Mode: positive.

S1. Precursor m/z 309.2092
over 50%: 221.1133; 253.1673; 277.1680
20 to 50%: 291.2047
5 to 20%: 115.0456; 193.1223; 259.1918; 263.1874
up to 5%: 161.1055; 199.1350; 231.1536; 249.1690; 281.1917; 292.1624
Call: Composition C18H29O4+; not identified further. This scan alone may not settle the call. Some main peaks are unassigned, so the spectrum may be mixed. Eluted at 509 s.

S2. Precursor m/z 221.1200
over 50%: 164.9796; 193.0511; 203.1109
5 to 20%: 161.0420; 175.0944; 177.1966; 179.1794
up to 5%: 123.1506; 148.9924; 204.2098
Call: Composition C13H17O3+; not identified further. This scan alone may not settle the call. Some main peaks are unassigned, so the spectrum may be mixed. Eluted at 519 s.

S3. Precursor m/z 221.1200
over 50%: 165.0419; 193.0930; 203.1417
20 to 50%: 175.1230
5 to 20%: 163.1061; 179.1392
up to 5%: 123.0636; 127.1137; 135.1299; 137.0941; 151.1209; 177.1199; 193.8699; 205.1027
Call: Composition C13H17O3+; not identified further. This scan alone may not settle the call. Some main peaks are unassigned, so the spectrum may be mixed. Eluted at 521 s.

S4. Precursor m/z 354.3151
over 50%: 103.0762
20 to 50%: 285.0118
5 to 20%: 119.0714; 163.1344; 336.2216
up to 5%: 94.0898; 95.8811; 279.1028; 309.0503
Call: Small ions: 119.0714 C5H11O3+, 103.0762 C5H11O2+. Eluted at 561 s.

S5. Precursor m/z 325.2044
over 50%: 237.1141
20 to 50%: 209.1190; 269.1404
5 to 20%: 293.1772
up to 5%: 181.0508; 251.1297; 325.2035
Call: Likely formula C18H28O5 ([M+H]+, ion C18H29O5+). Eluted at 585 s.
Annotated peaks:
- 325.2035: C18H29O5+ (precursor)
- 293.1772: C17H25O4+ (loss of CH4O)
- 269.1404: C14H21O5+ (loss of C4H8)
- 237.1141: C13H17O4+ (loss of C5H12O)
- 209.1190: C12H17O3+

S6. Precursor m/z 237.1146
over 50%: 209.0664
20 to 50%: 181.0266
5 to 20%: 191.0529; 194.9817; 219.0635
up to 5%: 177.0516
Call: Composition C13H17O4+; not identified further. This scan alone may not settle the call. Some main peaks are unassigned, so the spectrum may be mixed. Eluted at 592 s.

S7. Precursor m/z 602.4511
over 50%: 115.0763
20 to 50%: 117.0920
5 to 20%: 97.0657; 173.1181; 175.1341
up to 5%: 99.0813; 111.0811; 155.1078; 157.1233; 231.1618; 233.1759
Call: Likely formula C29H60O11 ([M+NH4]+, ion C29H64NO11+). Eluted at 603 s.
Annotated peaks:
- 175.1341: C9H19O3+
- 173.1181: C9H17O3+
- 157.1233: C9H17O2+
- 117.0920: C6H13O2+
- 115.0763: C6H11O2+
- 97.0657: C6H9O+
Possible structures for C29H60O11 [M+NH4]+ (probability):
- CC(O)COC(C)COC(C)COC(C)COC(C)COC(C)COC(C)COC(C)COC(C)COCCO (in silico) 0.06
- CC(CO)OCC(C)OCC(C)OCC(C)OCC(C)OCC(C)OCC(C)OCC(C)OCC(C)OCCO (in silico) 0.05
- CCOCC(O)COC(C)COC(C)COC(C)COC(C)COC(C)COC(C)COC(C)COC(C)CO 0.04
- CC(O)COC(C)COC(C)COC(C)COC(C)COC(C)COC(C)COC(C)COC(C)COC(C)O (in silico) 0.03
- something else 0.82

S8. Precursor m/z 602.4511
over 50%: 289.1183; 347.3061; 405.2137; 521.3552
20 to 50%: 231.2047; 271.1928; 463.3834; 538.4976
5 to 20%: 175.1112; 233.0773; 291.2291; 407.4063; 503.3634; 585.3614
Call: Best ion formula, uncertain: C29H64NO11+. This scan alone may not settle the call. Eluted at 605 s.

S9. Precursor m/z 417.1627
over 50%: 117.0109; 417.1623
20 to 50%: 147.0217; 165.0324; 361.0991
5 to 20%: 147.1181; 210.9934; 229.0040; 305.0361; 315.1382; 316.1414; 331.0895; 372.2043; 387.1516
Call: [M+H]+ of C19H30O6P2; a weak lead is CC(C)(C)c1ccc(OP2OCC3(COP(O)OC3)CO2)c(C(C)(C)C)c1 or something close to it. Eluted at 606 s.
Annotated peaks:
- 417.1623: C19H31O6P2+ (precursor)
- 387.1516: C18H29O5P2+ (loss of CH2O)
- 361.0991: C15H23O6P2+ (loss of C4H8)
- 331.0895: C14H21O5P2+ (loss of C5H10O)
- 305.0361: C11H15O6P2+
- 229.0040: C5H11O6P2+
- 210.9934: C5H9O5P2+
- 147.1181: C11H15+
- 147.0217: C5H8O3P+
Possible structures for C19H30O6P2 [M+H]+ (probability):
- CC(C)(C)c1ccc(OP2OCC3(COP(O)OC3)CO2)c(C(C)(C)C)c1 0.34
- CC(C)(C)c1cccc(C(C)(C)C)c1OP1OCC2(COP(O)OC2)CO1 (in silico) 0.03
- something else 0.63

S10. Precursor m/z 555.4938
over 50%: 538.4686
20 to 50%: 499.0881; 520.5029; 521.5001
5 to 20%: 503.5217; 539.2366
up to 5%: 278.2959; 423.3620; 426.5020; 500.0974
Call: Best ion formula, uncertain: C36H63N2O2+. Eluted at 626 s.

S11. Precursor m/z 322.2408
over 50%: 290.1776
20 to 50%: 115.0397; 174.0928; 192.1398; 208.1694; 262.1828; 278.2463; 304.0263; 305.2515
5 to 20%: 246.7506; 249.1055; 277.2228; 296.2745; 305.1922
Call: Best ion formula, uncertain: C19H32NO3+. This scan alone may not settle the call. Eluted at 627 s.

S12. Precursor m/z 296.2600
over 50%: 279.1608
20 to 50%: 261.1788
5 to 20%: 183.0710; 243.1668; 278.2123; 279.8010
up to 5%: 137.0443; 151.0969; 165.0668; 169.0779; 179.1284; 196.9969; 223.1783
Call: Best ion formula, uncertain: C18H34NO2+. Some main peaks are unassigned, so the spectrum may be mixed. Eluted at 632 s.

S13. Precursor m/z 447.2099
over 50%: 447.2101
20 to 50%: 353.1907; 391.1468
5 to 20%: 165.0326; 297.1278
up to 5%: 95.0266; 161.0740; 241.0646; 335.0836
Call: Precursor loses C4H8 to 391.1468. Tentative formulas, best first: C21H37O6P2+, score 0.40. Eluted at 636 s.

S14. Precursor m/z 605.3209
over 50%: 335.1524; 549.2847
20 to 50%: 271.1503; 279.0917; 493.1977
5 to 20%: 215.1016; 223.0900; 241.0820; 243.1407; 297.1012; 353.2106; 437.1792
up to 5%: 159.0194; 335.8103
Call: Composition C33H51O6P2+; not identified further. This scan alone may not settle the call. Eluted at 637 s.

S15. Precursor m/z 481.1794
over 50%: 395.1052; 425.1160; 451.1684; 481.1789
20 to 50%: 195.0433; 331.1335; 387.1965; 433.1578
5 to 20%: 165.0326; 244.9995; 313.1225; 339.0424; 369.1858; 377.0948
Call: Precursor loses CH2O to 451.1684, C4H8 to 425.1160. Tentative formulas, best first: C20H35O9P2+, score 0.28. Eluted at 638 s.

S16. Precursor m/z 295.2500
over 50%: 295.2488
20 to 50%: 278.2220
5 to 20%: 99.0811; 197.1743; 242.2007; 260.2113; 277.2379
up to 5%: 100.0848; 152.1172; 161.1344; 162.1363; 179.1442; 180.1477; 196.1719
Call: Precursor loses NH3 to 278.2220, H2O + NH3 to 260.2113. Eluted at 646 s.

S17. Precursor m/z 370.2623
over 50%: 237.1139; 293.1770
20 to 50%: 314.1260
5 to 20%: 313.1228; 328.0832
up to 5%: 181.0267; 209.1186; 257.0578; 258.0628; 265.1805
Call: Tentative formulas, best first: C20H36NO5+, score 0.09. Eluted at 651 s.

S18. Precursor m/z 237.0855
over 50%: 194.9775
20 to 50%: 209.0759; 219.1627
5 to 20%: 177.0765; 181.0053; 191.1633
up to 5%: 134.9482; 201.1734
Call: Probably not a sample metabolite as such: calcium adduct ion, CaC8H21O3S+. This scan alone may not settle the call. Eluted at 669 s.

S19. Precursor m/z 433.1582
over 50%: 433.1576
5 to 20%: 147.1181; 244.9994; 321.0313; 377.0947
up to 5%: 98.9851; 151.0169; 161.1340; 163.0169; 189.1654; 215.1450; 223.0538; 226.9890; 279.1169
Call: Precursor loses C4H8 to 377.0947. Small ions: 161.1340 C12H17+, 147.1181 C11H15+. Tentative formulas, best first: C19H31O7P2+, score 0.34; C24H27NaO4P+, score 0.08. Eluted at 670 s.

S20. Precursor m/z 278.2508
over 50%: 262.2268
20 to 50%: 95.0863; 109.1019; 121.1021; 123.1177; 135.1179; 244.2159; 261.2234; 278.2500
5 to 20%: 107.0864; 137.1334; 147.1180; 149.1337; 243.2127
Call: Composition C18H32NO+; not identified further. This scan alone may not settle the call. Eluted at 672 s.
Annotated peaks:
- 278.2500: C18H32NO+ (precursor)
- 261.2234: C18H29O+ (loss of NH3)
- 243.2127: C18H27+ (loss of H2O + NH3)
- 149.1337: C11H17+
- 147.1180: C11H15+
- 137.1334: C10H17+
- 135.1179: C10H15+
- 123.1177: C9H15+
- 121.1021: C9H13+
- 109.1019: C8H13+
- 107.0864: C8H11+
- 95.0863: C7H11+

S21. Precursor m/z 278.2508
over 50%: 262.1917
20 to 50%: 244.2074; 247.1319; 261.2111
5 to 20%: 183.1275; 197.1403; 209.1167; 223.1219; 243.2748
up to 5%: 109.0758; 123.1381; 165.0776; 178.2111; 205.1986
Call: Composition C18H32NO+; not identified further. This scan alone may not settle the call. Some main peaks are unassigned, so the spectrum may be mixed. Eluted at 673 s.

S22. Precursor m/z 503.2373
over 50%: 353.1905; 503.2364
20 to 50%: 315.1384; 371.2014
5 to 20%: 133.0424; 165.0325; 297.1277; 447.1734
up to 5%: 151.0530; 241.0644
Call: Precursor loses C4H8 to 447.1734. Tentative formulas, best first: C24H41O7P2+, score 0.76. If right, neutral C24H40O7P2, [M+H]+. Assuming C24H41O7P2+: fragment formulas: 447.1734 C20H33O7P2+, 353.1905 C19H30O4P+, 297.1277 C15H22O4P+, 241.0644 C11H14O4P+, 165.0325 C5H10O4P+, 151.0530 C5H12O3P+. Eluted at 679 s.

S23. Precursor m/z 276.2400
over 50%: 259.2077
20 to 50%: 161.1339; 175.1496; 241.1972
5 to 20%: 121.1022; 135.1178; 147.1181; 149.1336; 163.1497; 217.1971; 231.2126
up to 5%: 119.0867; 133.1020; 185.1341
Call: No annotation. Eluted at 681 s.

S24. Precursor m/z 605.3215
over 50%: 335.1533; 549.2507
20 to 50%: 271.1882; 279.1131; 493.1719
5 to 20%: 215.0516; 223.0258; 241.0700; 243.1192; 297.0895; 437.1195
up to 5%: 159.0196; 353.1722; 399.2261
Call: Composition C33H51O6P2+; not identified further. This scan alone may not settle the call. Eluted at 701 s.

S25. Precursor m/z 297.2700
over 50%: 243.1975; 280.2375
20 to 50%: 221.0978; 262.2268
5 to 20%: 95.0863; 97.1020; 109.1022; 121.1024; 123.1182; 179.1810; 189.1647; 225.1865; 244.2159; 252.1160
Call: Small ions: 97.1020 C7H13+, 95.0863 C7H11+. Eluted at 705 s.

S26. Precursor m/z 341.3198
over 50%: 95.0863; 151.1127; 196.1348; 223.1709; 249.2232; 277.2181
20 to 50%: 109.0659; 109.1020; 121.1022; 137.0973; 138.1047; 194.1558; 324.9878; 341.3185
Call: Small ions: 137.0973 C9H13O+, 121.1022 C9H13+, 109.1020 C8H13+, 109.0659 C7H9O+, 95.0863 C7H11+. Tentative formulas, best first: C20H41N2O2+, score 0.14. Eluted at 708 s.

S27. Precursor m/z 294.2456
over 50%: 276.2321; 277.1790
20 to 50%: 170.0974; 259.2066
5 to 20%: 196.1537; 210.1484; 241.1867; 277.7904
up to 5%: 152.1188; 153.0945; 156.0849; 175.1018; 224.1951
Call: Composition C18H32NO2+; not identified further. Some main peaks are unassigned, so the spectrum may be mixed. Eluted at 715 s.

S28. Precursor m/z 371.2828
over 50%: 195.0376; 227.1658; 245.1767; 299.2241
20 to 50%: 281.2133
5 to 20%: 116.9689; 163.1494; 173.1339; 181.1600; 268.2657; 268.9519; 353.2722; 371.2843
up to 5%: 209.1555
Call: Small ions: 163.1494 C12H19+. Eluted at 715 s.

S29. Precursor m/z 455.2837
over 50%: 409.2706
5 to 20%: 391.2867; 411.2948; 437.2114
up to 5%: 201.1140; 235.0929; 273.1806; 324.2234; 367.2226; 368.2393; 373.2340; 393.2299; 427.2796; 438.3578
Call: Best ion formula, uncertain: C28H39O5+. Eluted at 717 s.

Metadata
Organism or sample type: Mus musculus
Acquired on: LTQ Orbitrap Velos
Study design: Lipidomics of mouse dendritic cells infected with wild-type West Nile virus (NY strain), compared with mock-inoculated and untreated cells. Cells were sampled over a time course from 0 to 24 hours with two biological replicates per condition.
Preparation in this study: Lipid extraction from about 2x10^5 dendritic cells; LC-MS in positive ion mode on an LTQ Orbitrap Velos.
Method: lipidomics, positive mode, LTQ Orbitrap Velos
Material: dendritic cells
Time: 24 h
Treatment: West Nile virus wild type (WNV-NY)
Title: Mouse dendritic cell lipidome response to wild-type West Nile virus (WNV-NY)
Keywords: omics, proteomics, West Nile virus
